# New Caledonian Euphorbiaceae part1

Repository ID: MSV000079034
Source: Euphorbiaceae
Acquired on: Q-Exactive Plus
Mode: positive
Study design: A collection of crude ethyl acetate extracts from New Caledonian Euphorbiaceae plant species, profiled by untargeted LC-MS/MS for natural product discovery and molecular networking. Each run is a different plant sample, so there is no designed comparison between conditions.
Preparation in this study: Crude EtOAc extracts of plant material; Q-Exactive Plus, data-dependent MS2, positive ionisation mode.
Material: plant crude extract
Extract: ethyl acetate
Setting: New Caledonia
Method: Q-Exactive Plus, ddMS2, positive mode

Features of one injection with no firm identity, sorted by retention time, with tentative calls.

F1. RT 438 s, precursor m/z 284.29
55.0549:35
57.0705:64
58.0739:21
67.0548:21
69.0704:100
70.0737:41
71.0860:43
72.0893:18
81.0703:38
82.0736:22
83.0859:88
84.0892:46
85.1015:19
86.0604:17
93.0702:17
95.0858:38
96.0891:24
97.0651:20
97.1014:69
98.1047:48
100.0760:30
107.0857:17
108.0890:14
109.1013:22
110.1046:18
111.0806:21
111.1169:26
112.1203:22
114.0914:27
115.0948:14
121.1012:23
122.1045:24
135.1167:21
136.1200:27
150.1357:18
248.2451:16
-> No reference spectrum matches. No confident formula. By mass alone: 83.0859 C6H11+, 81.0703 C6H9+, 71.0860 C5H11+, 69.0704 C5H9+, 67.0548 C5H7+, 57.0705 C4H9+, 55.0549 C4H7+.

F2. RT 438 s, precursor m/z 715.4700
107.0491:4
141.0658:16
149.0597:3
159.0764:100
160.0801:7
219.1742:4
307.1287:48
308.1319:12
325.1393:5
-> [M+NH4]+ of C40H60N2O8; best candidate, uncertain: Antioxidant 697, CC(C)(C)c1cc(CCC(=O)OCCNC(=O)C(=O)NCCOC(=O)CCc2cc(C(C)(C)C)c(O)c(C(C)(C)C)c2)cc(C(C)(C)C)c1O. What was isolated is the M+1 isotope of that ion. Confidence 0.67.

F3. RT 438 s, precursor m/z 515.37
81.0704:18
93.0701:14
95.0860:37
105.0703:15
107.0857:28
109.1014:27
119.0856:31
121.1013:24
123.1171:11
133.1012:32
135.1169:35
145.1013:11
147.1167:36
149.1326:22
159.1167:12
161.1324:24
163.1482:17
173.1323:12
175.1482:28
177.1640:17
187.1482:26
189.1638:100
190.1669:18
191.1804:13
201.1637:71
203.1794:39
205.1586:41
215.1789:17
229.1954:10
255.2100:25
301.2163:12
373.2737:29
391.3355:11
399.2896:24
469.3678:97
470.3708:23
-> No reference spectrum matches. No confident formula. By mass alone: 173.1323 C13H17+, 163.1482 C12H19+, 161.1324 C12H17+, 159.1167 C12H15+, 149.1326 C11H17+, 145.1013 C11H13+, 119.0856 C9H11+, 109.1014 C8H13+, 107.0857 C8H11+, 105.0703 C8H9+, 95.0860 C7H11+, 93.0701 C7H9+, 81.0704 C6H9+.

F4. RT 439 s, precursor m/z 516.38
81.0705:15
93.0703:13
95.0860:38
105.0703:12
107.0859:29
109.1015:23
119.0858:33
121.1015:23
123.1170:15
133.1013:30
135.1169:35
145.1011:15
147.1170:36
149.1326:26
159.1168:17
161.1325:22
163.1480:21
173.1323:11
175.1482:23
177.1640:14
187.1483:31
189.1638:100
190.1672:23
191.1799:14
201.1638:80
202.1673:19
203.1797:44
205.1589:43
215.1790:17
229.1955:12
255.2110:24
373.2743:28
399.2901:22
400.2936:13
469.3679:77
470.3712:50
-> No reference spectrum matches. No confident formula. By mass alone: 173.1323 C13H17+, 163.1480 C12H19+, 161.1325 C12H17+, 159.1168 C12H15+, 149.1326 C11H17+, 145.1011 C11H13+, 119.0858 C9H11+, 109.1015 C8H13+, 107.0859 C8H11+, 105.0703 C8H9+, 95.0860 C7H11+, 93.0703 C7H9+, 81.0705 C6H9+.

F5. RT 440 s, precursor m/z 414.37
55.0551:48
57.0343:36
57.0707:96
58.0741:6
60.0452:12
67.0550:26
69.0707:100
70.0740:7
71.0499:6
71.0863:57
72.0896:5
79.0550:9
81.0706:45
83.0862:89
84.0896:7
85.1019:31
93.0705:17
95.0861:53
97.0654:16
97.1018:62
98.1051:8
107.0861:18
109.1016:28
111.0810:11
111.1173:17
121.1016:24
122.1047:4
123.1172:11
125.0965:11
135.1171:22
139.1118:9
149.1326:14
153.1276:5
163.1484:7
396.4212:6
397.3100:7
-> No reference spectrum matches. No confident formula. By mass alone: 163.1484 C12H19+, 149.1326 C11H17+, 139.1118 C9H15O+, 125.0965 C8H13O+, 111.1173 C8H15+, 111.0810 C7H11O+, 109.1016 C8H13+, 107.0861 C8H11+, 97.1018 C7H13+, 97.0654 C6H9O+, 95.0861 C7H11+, 93.0705 C7H9+, 85.1019 C6H13+, 83.0862 C6H11+, 81.0706 C6H9+, 79.0550 C6H7+, 71.0863 C5H11+, 71.0499 C4H7O+, 69.0707 C5H9+, 67.0550 C5H7+, 60.0452 C2H6NO+, 57.0707 C4H9+, 57.0343 C3H5O+, 55.0551 C4H7+.

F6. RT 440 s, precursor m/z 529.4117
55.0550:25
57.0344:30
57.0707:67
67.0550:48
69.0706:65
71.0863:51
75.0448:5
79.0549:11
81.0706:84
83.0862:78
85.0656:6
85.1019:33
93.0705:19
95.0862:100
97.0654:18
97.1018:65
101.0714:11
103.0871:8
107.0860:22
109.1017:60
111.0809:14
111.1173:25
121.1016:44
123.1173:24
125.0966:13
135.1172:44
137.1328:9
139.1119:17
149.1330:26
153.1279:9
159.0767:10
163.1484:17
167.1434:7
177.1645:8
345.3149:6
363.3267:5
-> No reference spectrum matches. No confident formula. By mass alone: 167.1434 C11H19O+, 163.1484 C12H19+, 159.0767 C6H11N2O3+, 153.1279 C10H17O+, 149.1330 C11H17+, 139.1119 C9H15O+, 137.1328 C10H17+, 125.0966 C8H13O+, 111.1173 C8H15+, 111.0809 C7H11O+, 109.1017 C8H13+, 107.0860 C8H11+, 103.0871 C4H11N2O+, 101.0714 C4H9N2O+, 97.1018 C7H13+, 97.0654 C6H9O+, 95.0862 C7H11+, 93.0705 C7H9+, 85.1019 C6H13+, 85.0656 C5H9O+, 83.0862 C6H11+, 81.0706 C6H9+, 79.0549 C6H7+, 75.0448 C3H7O2+, 71.0863 C5H11+, 69.0706 C5H9+, 67.0550 C5H7+, 57.0707 C4H9+, 55.0550 C4H7+.

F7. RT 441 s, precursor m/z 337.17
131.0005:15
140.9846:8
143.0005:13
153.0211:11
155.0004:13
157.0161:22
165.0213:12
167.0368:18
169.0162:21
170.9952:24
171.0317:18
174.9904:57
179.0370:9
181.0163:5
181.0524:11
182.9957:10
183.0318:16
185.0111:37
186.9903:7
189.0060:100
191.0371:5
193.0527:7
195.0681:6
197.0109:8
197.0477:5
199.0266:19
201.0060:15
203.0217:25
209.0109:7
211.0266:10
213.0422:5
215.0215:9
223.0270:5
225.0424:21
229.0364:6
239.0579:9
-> Reads as nickel adduct ion (NiC15H35O2S+). Confidence 0.66.

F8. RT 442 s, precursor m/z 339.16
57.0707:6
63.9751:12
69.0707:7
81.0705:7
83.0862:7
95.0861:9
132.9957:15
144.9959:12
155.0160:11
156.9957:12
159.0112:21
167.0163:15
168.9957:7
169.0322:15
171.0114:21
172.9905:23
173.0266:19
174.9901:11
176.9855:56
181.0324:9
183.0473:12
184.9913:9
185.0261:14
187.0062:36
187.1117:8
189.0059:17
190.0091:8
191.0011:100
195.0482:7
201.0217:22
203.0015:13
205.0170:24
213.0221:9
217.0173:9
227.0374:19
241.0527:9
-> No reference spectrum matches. No confident formula. By mass alone: 95.0861 C7H11+, 83.0862 C6H11+, 81.0705 C6H9+, 69.0707 C5H9+, 57.0707 C4H9+.

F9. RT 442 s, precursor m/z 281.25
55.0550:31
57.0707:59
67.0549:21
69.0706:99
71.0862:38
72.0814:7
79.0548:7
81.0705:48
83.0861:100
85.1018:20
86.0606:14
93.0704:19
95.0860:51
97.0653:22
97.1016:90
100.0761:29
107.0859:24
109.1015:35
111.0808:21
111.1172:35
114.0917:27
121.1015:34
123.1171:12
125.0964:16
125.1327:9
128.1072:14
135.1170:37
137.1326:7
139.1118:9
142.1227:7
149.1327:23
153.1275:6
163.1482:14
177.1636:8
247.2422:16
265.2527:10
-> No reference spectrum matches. No confident formula. By mass alone: 95.0860 C7H11+, 93.0704 C7H9+, 85.1018 C6H13+, 83.0861 C6H11+, 81.0705 C6H9+, 79.0548 C6H7+, 72.0814 C4H10N+, 71.0862 C5H11+, 69.0706 C5H9+, 67.0549 C5H7+, 57.0707 C4H9+, 55.0550 C4H7+.

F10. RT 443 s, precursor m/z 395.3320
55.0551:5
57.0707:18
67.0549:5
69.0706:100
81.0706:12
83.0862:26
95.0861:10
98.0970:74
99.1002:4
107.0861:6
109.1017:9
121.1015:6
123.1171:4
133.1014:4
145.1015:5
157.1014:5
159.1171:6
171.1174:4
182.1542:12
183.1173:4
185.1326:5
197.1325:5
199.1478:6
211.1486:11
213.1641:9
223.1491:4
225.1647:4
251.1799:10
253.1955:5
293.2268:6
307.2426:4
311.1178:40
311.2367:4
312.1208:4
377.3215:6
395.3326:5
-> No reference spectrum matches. No confident formula. By mass alone: 159.1171 C12H15+, 157.1014 C12H13+, 145.1015 C11H13+, 109.1017 C8H13+, 107.0861 C8H11+, 98.0970 C6H12N+, 95.0861 C7H11+, 83.0862 C6H11+, 81.0706 C6H9+, 69.0706 C5H9+, 57.0707 C4H9+, 55.0551 C4H7+.

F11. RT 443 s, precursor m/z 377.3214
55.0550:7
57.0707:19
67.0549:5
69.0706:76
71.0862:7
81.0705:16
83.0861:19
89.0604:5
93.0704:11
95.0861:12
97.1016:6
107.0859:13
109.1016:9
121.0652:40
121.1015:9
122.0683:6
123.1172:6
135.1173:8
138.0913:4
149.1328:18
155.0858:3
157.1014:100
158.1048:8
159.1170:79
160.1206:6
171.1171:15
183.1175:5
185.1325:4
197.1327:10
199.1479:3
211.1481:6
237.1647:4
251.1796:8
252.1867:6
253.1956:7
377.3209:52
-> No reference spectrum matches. No confident formula. By mass alone: 171.1171 C13H15+, 159.1170 C12H15+, 157.1014 C12H13+, 149.1328 C11H17+, 121.0652 C8H9O+, 109.1016 C8H13+, 107.0859 C8H11+, 97.1016 C7H13+, 95.0861 C7H11+, 93.0704 C7H9+, 83.0861 C6H11+, 81.0705 C6H9+, 71.0862 C5H11+, 69.0706 C5H9+, 57.0707 C4H9+, 55.0550 C4H7+.

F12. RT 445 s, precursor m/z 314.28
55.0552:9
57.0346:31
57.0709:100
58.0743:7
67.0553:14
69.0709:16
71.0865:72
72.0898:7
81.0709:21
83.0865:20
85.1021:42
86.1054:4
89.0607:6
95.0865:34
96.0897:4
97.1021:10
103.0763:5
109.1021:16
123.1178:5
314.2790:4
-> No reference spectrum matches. No confident formula. By mass alone: 109.1021 C8H13+, 103.0763 C5H11O2+.

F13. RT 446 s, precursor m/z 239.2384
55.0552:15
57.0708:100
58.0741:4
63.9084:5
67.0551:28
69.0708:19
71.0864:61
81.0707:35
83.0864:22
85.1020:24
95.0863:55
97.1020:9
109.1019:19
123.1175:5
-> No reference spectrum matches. No confident formula. By mass alone: 109.1019 C8H13+, 97.1020 C7H13+, 95.0863 C7H11+, 85.1020 C6H13+, 83.0864 C6H11+, 81.0707 C6H9+.

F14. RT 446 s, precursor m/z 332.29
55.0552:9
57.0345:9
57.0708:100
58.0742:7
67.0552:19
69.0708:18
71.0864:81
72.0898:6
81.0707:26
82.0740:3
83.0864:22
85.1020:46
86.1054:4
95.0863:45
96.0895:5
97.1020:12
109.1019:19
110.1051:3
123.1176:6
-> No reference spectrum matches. No confident formula. By mass alone: 109.1019 C8H13+, 97.1020 C7H13+, 95.0863 C7H11+, 85.1020 C6H13+, 83.0864 C6H11+, 81.0707 C6H9+.

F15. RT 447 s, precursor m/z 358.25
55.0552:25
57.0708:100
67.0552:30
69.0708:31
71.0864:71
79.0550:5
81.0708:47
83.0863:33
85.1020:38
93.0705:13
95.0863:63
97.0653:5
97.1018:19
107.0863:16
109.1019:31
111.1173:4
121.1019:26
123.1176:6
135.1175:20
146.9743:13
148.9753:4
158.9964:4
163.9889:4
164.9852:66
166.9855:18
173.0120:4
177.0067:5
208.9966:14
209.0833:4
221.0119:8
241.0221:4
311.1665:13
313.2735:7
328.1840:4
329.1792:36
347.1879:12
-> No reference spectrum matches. No confident formula. By mass alone: 109.1019 C8H13+, 107.0863 C8H11+, 97.1018 C7H13+, 95.0863 C7H11+, 93.0705 C7H9+, 85.1020 C6H13+, 83.0863 C6H11+, 81.0708 C6H9+, 79.0550 C6H7+.

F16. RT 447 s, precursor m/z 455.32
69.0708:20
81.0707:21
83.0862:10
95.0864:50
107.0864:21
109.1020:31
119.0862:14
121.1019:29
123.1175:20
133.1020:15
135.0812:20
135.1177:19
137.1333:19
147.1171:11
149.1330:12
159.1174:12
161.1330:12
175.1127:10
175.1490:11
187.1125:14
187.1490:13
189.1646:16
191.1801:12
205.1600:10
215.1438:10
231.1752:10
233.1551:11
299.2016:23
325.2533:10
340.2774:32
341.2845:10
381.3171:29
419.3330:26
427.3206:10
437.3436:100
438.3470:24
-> Best ion formula, uncertain: C25H44NO6+. What was isolated is the M+1 isotope of that ion. Confidence 0.59.
